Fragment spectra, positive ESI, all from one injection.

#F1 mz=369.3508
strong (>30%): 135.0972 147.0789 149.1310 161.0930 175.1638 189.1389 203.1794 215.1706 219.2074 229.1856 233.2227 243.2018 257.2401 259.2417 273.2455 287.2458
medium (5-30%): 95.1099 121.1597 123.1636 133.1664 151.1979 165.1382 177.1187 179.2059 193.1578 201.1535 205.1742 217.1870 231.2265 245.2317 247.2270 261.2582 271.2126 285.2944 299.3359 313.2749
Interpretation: Tentative composition C27H45+. This scan alone may not settle the call. Some main peaks are unassigned, so the spectrum may be mixed. RT = 1694 s

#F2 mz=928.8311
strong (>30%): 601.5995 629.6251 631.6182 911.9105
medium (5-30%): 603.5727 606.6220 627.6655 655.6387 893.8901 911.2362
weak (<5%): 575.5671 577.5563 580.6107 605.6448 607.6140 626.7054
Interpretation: Tentative composition C59H110NO6+. RT = 1696 s

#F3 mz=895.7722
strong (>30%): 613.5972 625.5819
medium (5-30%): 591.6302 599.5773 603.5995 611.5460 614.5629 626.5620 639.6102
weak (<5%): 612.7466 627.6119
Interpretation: The ion is C56H104NaO6+. This scan alone may not settle the call. RT = 1710 s

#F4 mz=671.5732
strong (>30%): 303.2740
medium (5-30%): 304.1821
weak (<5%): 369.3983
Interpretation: The ion is C45H76NaO2+. This scan alone may not settle the call. Some main peaks are unassigned, so the spectrum may be mixed. RT = 1709 s

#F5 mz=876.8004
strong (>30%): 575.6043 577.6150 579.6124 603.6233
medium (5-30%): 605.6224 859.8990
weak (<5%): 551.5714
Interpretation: The ion is C55H106NO6+. This scan alone may not settle the call. RT = 1704 s

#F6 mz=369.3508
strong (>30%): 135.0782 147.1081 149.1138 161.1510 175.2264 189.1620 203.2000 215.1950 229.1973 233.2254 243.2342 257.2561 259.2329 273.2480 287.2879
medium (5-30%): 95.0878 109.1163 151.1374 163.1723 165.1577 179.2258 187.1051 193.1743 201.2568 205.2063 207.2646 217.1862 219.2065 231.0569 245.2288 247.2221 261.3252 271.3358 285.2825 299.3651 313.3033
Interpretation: The ion is C27H45+. This scan alone may not settle the call. Some main peaks are unassigned, so the spectrum may be mixed. RT = 1702 s

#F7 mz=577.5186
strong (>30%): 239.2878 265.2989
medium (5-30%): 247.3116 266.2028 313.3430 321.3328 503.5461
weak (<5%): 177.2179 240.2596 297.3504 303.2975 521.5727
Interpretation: Tentative composition C37H69O4+. This scan alone may not settle the call. RT = 1690 s

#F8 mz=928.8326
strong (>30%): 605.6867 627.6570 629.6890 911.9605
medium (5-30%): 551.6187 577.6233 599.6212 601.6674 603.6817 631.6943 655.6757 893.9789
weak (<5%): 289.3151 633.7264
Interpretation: Tentative composition C59H110NO6+. RT = 1705 s

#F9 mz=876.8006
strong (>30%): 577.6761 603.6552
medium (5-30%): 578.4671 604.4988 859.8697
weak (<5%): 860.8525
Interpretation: The ion is C55H106NO6+. This scan alone may not settle the call. RT = 1687 s

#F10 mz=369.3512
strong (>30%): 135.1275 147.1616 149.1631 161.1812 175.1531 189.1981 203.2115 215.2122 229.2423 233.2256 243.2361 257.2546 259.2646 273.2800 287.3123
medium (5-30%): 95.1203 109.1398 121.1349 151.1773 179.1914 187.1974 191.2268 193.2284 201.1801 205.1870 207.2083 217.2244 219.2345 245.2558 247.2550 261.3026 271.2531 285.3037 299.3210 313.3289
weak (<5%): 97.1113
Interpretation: The ion is C27H45+. This scan alone may not settle the call. Some main peaks are unassigned, so the spectrum may be mixed. RT = 1712 s

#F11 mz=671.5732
strong (>30%): 303.2301 [C18H32NaO2+] 671.5757 [C45H76NaO2+ (precursor)]
medium (5-30%): 147.1173 [C11H15+] 161.1329 [C12H17+] 304.2336 369.3525 [C27H45+]
weak (<5%): 109.1013 135.1172 149.1328 175.1486 370.3556
Interpretation: Tentatively the lipid CE 18:2 (C45H76O2, [M+Na]+). Estimated probability 0.57. RT = 1709 s

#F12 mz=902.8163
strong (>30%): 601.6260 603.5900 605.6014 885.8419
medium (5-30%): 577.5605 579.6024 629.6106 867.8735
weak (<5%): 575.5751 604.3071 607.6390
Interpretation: The ion is C57H108NO6+. RT = 1704 s

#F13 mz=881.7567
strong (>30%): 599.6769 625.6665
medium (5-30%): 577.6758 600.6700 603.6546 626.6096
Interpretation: The ion is C55H102NaO6+. This scan alone may not settle the call. RT = 1690 s

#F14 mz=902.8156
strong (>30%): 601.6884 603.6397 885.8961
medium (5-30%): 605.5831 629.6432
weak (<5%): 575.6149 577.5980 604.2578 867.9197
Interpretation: Tentative composition C57H108NO6+. This scan alone may not settle the call. RT = 1696 s

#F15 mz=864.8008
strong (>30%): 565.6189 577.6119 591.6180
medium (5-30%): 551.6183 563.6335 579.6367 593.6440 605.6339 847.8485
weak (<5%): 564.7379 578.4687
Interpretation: The ion is C54H106NO6+. This scan alone may not settle the call. RT = 1712 s

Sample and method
Organism: Homo sapiens
Acquired on: LTQ Velos ETD
Preparation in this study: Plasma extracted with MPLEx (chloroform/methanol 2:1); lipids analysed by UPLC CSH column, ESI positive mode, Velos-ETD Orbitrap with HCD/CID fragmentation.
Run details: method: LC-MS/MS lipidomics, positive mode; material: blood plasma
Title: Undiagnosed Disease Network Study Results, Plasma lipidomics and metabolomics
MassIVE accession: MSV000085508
